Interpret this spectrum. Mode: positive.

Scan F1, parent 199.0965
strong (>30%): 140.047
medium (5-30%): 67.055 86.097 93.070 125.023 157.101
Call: Best ion formula, uncertain: C10H15O4+.
Peak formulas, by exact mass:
67.055: C5H7+
93.070: C7H9+
125.023: C6H5O3+
140.047: C7H8O3+•
